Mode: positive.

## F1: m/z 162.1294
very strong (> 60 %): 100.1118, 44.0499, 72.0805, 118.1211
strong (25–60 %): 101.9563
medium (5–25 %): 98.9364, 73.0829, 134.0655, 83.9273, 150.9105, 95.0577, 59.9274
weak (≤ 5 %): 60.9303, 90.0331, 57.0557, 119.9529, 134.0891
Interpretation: By mass alone: 100.1118 C6H14N+, 72.0805 C4H10N+, 44.0499 C2H6N+. Formula: undetermined. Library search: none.

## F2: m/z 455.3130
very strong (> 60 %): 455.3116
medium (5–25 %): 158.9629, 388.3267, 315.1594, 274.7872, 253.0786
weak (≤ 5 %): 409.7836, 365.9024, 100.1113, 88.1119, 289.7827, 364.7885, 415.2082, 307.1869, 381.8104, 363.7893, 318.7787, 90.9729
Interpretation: By mass alone: 100.1113 C6H14N+, 88.1119 C5H14N+. Formula: undetermined. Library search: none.

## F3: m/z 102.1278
very strong (> 60 %): 58.0652 [C3H8N+ (C3H8 lost)]
strong (25–60 %): 74.0964 [C4H12N+ (C2H4 lost)], 102.1273 [C6H16N+ (precursor)], 46.0651 [C2H8N+ (C4H8 lost)]
medium (5–25 %): 72.0807 [C4H10N+ (C2H6 lost)], 41.0389 [C3H5+ (C3H11N lost)], 44.0494 [C2H6N+ (C4H10 lost)], 72.9364
Interpretation: [M+H]+ of C6H15N, probably Triethylamine, CCN(CC)CC. Likely class: Organonitrogen compounds. Estimated probability 0.80.
Structure candidates for C6H15N [M+H]+, most likely first: 80% Triethylamine, CCN(CC)CC | 20% other

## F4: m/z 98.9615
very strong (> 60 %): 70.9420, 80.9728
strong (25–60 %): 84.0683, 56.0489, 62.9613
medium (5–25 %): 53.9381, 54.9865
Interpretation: Reads as inorganic or metal-containing ion. Estimated probability 0.80.

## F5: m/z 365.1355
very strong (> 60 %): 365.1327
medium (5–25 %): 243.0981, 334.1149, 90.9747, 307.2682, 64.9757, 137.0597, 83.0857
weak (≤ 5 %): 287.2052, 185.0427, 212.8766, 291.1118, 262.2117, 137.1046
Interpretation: By mass alone: 137.0597 C8H9O2+, 83.0857 C6H11+. Formula: undetermined. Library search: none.

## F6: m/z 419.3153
very strong (> 60 %): 71.0854 [C5H11+], 149.0212
strong (25–60 %): 57.0701 [C4H9+], 85.1008 [C6H13+]
medium (5–25 %): 43.0549 [C3H7+], 167.0303, 46.0667, 208.9246, 359.2234, 261.0434
weak (≤ 5 %): 150.0234, 281.8093, 123.1154, 293.1641, 282.7949
Interpretation: Best ion formula, uncertain: C26H43O4+. This spectrum alone may not be enough to confirm it. Estimated probability 0.76.

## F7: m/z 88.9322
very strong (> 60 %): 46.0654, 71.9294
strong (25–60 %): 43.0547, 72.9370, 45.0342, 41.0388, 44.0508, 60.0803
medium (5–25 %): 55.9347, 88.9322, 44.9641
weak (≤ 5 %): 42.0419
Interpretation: Probably not a sample metabolite as such: iron adduct ion, FeHO2+. Estimated probability 0.97.

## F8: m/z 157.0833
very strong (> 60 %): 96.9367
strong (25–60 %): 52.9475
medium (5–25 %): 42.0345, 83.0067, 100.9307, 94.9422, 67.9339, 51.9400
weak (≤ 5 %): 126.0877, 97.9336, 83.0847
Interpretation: Reads as inorganic or metal-containing ion. Estimated probability 0.80.

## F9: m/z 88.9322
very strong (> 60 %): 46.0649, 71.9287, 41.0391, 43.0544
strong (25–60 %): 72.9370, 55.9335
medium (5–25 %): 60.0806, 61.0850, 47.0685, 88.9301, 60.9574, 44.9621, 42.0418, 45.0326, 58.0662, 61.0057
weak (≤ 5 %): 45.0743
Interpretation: Probably not a sample metabolite as such: iron adduct ion, FeHO2+. Estimated probability 0.97.

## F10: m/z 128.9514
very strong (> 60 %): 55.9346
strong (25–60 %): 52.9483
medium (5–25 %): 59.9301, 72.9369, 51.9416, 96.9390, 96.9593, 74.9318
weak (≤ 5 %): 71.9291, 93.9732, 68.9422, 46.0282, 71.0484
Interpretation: Reads as inorganic or metal-containing ion. Estimated probability 0.80.

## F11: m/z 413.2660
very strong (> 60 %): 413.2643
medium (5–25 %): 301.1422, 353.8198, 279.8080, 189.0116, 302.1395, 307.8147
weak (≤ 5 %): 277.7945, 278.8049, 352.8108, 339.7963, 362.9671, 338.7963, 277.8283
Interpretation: Likely formula C24H38O4 ([M+Na]+, ion C24H38NaO4+).

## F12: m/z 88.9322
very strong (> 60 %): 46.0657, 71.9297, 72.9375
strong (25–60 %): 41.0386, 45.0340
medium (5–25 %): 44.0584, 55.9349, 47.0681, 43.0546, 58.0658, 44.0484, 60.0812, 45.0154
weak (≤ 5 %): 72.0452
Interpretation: Probably not a sample metabolite as such: iron adduct ion, FeHO2+. Estimated probability 0.97.

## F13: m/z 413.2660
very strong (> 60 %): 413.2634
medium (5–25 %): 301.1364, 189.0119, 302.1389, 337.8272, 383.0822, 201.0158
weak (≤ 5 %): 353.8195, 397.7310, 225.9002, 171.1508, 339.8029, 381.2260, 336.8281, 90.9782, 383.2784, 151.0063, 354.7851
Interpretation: Ion formula C24H38NaO4+; adduct and structure open.

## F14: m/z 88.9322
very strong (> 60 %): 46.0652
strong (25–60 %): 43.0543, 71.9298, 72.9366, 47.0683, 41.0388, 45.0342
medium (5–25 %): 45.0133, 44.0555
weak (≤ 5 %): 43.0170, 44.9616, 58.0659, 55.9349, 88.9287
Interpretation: Probably not a sample metabolite as such: iron adduct ion, FeHO2+. Estimated probability 0.97.

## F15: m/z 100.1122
very strong (> 60 %): 44.0503 [C2H6N+ (C4H8 lost)], 55.0545 [C4H7+ (C2H7N lost)], 58.0281
strong (25–60 %): 100.1113 [C6H14N+ (precursor)], 72.0813 [C4H10N+ (C2H4 lost)], 72.9369
medium (5–25 %): 69.0319, 41.0386 [C3H5+ (C3H9N lost)], 83.0851 [C6H11+ (NH3 lost)], 71.9290, 54.0414, 70.0632
weak (≤ 5 %): 67.9342, 82.0641
Interpretation: Best ion formula, uncertain: C6H14N+. This spectrum alone may not be enough to confirm it. Estimated probability 0.84.
Structure candidates for C6H13N [M+H]+, most likely first: 9% CC1CCCCN1 | 5% Cyclohexylamine, NC1CCCCC1 | 86% other

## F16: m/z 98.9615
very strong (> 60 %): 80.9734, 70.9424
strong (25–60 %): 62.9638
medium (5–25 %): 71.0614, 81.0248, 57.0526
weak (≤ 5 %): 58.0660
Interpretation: Reads as inorganic or metal-containing ion. Estimated probability 0.80.

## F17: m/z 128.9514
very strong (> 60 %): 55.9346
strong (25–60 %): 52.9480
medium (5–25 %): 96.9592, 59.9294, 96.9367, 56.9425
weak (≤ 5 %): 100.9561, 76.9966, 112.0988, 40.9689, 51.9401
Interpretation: Reads as inorganic or metal-containing ion. Estimated probability 0.80.

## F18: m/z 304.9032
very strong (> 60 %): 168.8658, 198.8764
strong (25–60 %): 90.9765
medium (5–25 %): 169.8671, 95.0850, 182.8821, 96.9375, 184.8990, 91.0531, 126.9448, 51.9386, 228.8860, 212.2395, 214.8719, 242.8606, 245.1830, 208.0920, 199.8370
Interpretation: Reads as inorganic or metal-containing ion. Estimated probability 0.80.

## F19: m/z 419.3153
very strong (> 60 %): 149.0226 [C8H5O3+], 71.0851 [C5H11+]
strong (25–60 %): 57.0701 [C4H9+], 85.1015 [C6H13+]
medium (5–25 %): 43.0552, 419.3116 [C26H43O4+ (precursor)], 163.0578, 65.0394 [C5H5+], 107.0684, 100.1117, 150.0281, 166.0311, 387.2302
weak (≤ 5 %): 220.9288, 90.9756, 401.1080, 167.0306, 400.8299
Interpretation: Best ion formula, uncertain: C26H43O4+. This spectrum alone may not be enough to confirm it. Estimated probability 0.76.

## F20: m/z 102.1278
very strong (> 60 %): 58.0651 [C3H8N+ (C3H8 lost)]
strong (25–60 %): 74.0964 [C4H12N+ (C2H4 lost)], 102.1274 [C6H16N+ (precursor)], 46.0655 [C2H8N+ (C4H8 lost)], 72.0810 [C4H10N+ (C2H6 lost)]
medium (5–25 %): 41.0386 [C3H5+ (C3H11N lost)], 57.0693 [C4H9+ (C2H7N lost)], 44.0497 [C2H6N+ (C4H10 lost)]
weak (≤ 5 %): 71.0386, 56.9412
Interpretation: [M+H]+ of C6H15N, probably Triethylamine, CCN(CC)CC. Likely class: Organonitrogen compounds. Estimated probability 0.80.
Structure candidates for C6H15N [M+H]+, most likely first: 80% Triethylamine, CCN(CC)CC | 20% other

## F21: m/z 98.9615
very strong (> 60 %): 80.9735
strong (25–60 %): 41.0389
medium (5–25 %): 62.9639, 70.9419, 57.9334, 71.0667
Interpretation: Reads as inorganic or metal-containing ion. Estimated probability 0.80.

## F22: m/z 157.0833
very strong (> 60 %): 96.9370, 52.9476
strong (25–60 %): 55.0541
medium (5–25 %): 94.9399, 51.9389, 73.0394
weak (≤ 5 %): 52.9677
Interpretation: Reads as inorganic or metal-containing ion. Estimated probability 0.80.

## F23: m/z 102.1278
very strong (> 60 %): 58.0655 [C3H8N+ (C3H8 lost)], 74.0966 [C4H12N+ (C2H4 lost)], 102.1276 [C6H16N+ (precursor)], 46.0656 [C2H8N+ (C4H8 lost)]
medium (5–25 %): 72.0803 [C4H10N+ (C2H6 lost)], 41.0390 [C3H5+ (C3H11N lost)], 44.0493 [C2H6N+ (C4H10 lost)], 57.0695 [C4H9+ (C2H7N lost)]
weak (≤ 5 %): 71.9293, 74.0586, 83.9277, 43.0540, 46.0303
Interpretation: [M+H]+ of C6H15N, probably Triethylamine, CCN(CC)CC. Likely class: Organonitrogen compounds. Estimated probability 0.80.
Structure candidates for C6H15N [M+H]+, most likely first: 80% Triethylamine, CCN(CC)CC | 20% other

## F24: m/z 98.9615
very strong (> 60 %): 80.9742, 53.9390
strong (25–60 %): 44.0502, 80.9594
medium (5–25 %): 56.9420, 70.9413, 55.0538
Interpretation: Precursor loses CH3NO to 53.9390. Formula: undetermined. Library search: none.

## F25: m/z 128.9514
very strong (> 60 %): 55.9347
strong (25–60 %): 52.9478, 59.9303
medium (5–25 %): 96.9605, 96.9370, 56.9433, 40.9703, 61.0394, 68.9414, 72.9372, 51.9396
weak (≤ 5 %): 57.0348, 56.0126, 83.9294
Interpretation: Reads as inorganic or metal-containing ion. Estimated probability 0.80.

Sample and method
Species: Homo sapiens
Acquired on: 6545 Q-TOF LC/MS
Dataset: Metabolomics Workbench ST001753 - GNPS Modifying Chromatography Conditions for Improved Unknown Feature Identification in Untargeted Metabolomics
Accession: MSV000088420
